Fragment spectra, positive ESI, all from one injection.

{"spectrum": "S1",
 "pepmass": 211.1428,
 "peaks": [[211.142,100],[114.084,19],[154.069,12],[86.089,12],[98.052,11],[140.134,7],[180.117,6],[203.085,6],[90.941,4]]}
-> Composition C11H19N2O2+; not identified further. This scan alone may not settle the call. Observed at 702 s.

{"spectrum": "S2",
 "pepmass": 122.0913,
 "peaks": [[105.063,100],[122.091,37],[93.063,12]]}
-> Best ion formula, uncertain: C3H12N3O2+. This scan alone may not settle the call. Observed at 707 s.

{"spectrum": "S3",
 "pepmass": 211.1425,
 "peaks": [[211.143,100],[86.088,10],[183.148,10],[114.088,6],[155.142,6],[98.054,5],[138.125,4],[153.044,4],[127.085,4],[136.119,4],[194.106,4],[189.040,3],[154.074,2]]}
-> Best ion formula, uncertain: C11H19N2O2+. This scan alone may not settle the call. Observed at 709 s.

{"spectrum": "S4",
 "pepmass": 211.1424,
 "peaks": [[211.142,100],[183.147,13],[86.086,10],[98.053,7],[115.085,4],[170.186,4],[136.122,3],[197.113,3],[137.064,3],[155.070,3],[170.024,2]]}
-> Best ion formula, uncertain: C11H19N2O2+. This scan alone may not settle the call. Observed at 709 s.

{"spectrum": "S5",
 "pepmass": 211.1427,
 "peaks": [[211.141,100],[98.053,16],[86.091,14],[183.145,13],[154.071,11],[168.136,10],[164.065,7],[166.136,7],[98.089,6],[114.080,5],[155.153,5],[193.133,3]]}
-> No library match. No formula scored well. Mass differences fit HNCO to 168.136. By mass alone: 155.153 C9H19N2+. Observed at 710 s.

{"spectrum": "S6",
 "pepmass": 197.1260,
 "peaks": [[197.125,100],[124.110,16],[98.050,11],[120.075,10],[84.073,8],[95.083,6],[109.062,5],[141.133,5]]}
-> Best ion formula, uncertain: C8H18N2NaO2+. This scan alone may not settle the call. Observed at 710 s.

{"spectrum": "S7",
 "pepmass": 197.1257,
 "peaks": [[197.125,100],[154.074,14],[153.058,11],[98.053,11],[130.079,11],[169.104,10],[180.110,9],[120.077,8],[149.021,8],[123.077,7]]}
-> Best ion formula, uncertain: C8H18N2NaO2+. This scan alone may not settle the call. Observed at 711 s.

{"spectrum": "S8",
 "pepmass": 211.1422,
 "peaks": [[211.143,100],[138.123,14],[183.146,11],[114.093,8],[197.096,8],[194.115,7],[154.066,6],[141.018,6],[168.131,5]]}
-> Composition C11H19N2O2+; not identified further. This scan alone may not settle the call. Observed at 711 s.

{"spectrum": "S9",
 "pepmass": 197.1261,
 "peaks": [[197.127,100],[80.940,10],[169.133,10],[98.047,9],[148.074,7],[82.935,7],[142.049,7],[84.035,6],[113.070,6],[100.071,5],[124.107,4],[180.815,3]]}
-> Best ion formula, uncertain: C8H18N2NaO2+. This scan alone may not settle the call. Observed at 712 s.

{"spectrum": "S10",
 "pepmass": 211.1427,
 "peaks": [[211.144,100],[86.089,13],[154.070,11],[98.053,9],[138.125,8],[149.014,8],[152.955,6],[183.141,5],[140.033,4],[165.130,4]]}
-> Composition C11H19N2O2+; not identified further. This scan alone may not settle the call. Observed at 714 s.

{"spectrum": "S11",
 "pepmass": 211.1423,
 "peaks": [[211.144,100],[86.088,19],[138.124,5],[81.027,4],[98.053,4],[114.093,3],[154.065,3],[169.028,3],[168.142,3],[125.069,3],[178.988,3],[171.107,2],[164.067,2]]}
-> Best ion formula, uncertain: C11H19N2O2+. This scan alone may not settle the call. Observed at 717 s.

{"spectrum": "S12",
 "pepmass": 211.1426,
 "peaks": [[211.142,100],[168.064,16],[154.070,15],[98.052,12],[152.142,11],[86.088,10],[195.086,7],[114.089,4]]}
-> Composition C11H19N2O2+; not identified further. This scan alone may not settle the call. Observed at 718 s.

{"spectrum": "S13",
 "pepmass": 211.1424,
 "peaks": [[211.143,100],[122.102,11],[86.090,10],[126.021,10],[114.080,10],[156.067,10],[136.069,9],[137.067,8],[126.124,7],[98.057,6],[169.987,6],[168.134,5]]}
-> Best ion formula, uncertain: C11H19N2O2+. This scan alone may not settle the call. Observed at 718 s.

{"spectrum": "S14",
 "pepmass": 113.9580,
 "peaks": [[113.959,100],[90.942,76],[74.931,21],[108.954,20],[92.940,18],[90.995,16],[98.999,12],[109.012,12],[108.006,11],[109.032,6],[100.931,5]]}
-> Likely inorganic or metal-containing ion. This scan alone may not settle the call. Estimated probability 0.63. Observed at 733 s.

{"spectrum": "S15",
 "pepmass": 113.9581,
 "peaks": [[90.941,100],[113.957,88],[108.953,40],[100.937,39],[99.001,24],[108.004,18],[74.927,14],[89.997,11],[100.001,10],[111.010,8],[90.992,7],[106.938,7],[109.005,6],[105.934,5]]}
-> Likely inorganic or metal-containing ion. This scan alone may not settle the call. Estimated probability 0.67. Observed at 733 s.

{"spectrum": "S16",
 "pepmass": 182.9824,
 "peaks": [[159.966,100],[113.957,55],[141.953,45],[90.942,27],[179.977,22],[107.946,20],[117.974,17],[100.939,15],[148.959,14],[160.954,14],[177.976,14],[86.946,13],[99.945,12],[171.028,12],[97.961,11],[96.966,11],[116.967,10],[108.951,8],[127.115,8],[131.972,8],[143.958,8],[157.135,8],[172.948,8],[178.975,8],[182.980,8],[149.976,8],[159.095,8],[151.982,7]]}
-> Likely inorganic or metal-containing ion. This scan alone may not settle the call. Estimated probability 0.67. Observed at 734 s.

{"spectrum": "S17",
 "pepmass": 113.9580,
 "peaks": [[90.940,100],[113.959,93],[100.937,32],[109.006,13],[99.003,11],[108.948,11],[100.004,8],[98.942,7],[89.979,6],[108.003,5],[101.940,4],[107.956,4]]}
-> Likely inorganic or metal-containing ion. This scan alone may not settle the call. Estimated probability 0.64. Observed at 735 s.

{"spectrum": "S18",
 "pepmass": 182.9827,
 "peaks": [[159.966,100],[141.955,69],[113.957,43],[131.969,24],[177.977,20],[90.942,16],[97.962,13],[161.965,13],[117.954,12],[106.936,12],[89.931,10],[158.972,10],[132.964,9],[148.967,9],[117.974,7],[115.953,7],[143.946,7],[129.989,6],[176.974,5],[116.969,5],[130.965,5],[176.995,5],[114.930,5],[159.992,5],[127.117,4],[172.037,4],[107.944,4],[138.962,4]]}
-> Likely inorganic or metal-containing ion. Estimated probability 0.80. Observed at 736 s.

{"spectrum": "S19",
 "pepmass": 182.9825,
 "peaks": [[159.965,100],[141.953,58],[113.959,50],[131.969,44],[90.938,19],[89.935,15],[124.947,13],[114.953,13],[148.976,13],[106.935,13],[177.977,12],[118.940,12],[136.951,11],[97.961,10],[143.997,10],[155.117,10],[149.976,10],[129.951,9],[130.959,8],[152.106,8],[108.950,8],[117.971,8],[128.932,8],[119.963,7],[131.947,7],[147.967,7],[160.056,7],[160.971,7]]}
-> Likely inorganic or metal-containing ion. Estimated probability 0.80. Observed at 737 s.

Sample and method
Organism listed for the study: Homo sapiens
Acquired on: maXis
Material: culture supernatant
Strain: Staphylococcus epidermidis E13A
Method: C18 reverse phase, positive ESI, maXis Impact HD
Setting: aerobic
Medium: tryptic soy broth
Extract: SPE, 100% methanol elution
Study: HMP cultures full set
Keywords: bacteria, cultures, gut
Accession: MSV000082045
